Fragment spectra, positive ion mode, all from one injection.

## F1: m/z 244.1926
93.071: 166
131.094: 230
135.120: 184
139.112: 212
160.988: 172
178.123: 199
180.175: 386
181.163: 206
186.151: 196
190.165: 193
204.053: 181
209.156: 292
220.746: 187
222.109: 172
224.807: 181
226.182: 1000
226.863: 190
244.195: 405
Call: Ion formula probably C13H26NO3+. Much of the strong signal is not assigned to this ion. Eluted at 4.2 min.

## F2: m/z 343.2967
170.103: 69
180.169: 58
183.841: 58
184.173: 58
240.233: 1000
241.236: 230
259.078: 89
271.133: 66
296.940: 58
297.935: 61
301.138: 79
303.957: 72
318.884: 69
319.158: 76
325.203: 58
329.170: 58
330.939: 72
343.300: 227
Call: Ion formula probably C19H39N2O3+. Confidence 0.90. Eluted at 4.7 min.
Fragment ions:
- 240.233: C15H30NO+
- 343.300: C19H39N2O3+ (precursor)

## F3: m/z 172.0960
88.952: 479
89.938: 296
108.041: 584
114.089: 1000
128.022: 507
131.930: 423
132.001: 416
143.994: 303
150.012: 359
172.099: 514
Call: Ion formula probably C8H14NO3+. This scan alone may not settle the call. Much of the strong signal is not assigned to this ion. Eluted at 5.2 min.

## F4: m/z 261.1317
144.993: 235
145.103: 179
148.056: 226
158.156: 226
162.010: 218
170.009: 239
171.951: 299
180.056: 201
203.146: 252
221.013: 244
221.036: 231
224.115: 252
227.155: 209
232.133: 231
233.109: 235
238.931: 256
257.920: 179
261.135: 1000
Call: Small ions: 145.103 C11H13+. No confident formula. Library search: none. Eluted at 5.2 min.

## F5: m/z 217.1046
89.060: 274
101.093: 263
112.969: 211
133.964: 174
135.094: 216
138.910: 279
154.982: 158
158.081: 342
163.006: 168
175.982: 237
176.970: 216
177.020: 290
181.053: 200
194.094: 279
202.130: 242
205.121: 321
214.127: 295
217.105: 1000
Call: Small ions: 89.060 C4H9O2+. Often a marker: 89.060 (polyethylene glycol unit); isomers are possible. No confident formula. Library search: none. Eluted at 5.6 min.

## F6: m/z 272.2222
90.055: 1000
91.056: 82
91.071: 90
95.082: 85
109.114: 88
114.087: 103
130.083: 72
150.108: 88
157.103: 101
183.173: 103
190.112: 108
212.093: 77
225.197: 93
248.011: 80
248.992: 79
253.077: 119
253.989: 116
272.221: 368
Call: C15H30NO3+; most likely C15H29NO3 as [M+H]+. No structure assigned. Confidence 0.84. Eluted at 5.9 min.
Fragment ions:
- 90.055: C3H8NO2+
- 183.173: C12H23O+ (C3H7NO2 lost)
- 272.221: C15H30NO3+ (precursor)

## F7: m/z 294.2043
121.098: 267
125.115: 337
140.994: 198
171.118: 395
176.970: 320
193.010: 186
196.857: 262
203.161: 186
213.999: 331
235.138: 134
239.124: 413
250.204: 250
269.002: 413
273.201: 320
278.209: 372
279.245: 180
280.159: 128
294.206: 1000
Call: Composition C15H29NNaO3+; not identified further. Another ion of the same compound would help confirm this. Eluted at 5.9 min.

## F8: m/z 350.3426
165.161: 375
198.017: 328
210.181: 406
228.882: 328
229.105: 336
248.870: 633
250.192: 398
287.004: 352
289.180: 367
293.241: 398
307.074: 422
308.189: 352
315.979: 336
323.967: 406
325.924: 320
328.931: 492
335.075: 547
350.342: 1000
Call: Ion formula probably C23H44NO+. Another ion of the same compound would help confirm this. Much of the strong signal is not assigned to this ion. Eluted at 6.2 min.

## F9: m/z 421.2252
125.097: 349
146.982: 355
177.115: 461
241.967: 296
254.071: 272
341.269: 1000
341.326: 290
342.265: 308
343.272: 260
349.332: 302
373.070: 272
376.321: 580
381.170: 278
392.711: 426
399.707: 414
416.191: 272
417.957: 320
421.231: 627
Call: Losses from the precursor: SO3 to 341.269. No confident formula. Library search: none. Eluted at 6.3 min.

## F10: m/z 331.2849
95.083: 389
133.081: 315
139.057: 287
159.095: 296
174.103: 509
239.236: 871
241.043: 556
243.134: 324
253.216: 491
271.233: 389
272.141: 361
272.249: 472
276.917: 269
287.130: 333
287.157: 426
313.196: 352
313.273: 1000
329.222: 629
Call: Tentatively the lipid MG 16:0 (C19H38O4, [M+H]+). Much of the strong signal is not assigned to this ion. Eluted at 7.4 min.

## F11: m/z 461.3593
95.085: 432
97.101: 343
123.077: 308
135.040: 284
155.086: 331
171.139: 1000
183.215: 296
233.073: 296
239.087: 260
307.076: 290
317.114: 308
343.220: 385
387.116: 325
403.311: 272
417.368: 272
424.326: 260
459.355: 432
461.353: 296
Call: Losses from the precursor: CO2 to 417.368. Small ions: 155.086 C12H11+, 97.101 C7H13+. No confident formula. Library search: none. Eluted at 7.6 min.

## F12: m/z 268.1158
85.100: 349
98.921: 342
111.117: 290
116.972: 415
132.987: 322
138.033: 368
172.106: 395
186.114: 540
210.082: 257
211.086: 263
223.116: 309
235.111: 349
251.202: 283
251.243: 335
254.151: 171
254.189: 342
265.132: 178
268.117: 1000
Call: Small ions: 111.117 C8H15+, 85.100 C6H13+. No confident formula. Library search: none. Eluted at 7.9 min.

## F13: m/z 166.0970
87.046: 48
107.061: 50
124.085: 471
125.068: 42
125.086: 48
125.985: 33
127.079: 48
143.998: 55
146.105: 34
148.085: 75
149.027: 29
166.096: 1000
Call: Ion formula probably C8H12N3O+. This scan alone may not settle the call. Eluted at 8.5 min.

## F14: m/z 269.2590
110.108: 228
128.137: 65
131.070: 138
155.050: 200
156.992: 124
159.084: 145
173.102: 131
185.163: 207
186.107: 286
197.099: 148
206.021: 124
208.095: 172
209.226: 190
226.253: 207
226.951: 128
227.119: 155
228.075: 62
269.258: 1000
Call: Losses from the precursor: HNCO to 226.253. No confident formula. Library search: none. Eluted at 8.6 min.

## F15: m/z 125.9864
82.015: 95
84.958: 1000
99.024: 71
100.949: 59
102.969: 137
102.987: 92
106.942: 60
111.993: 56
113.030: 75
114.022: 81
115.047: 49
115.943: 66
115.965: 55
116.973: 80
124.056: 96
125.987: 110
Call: Likely inorganic or metal-containing ion. This scan alone may not settle the call. Confidence 0.74. Eluted at 10.0 min.

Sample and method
Source: Homo sapiens
Mass spectrometer: maXis
Preparation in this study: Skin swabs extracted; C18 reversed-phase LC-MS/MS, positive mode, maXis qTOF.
Run details: method: C18 reversed-phase, positive mode, maXis; material: skin swab
Project: Skin of the Hadza - C18-LC-MS/MS Positive Polarity
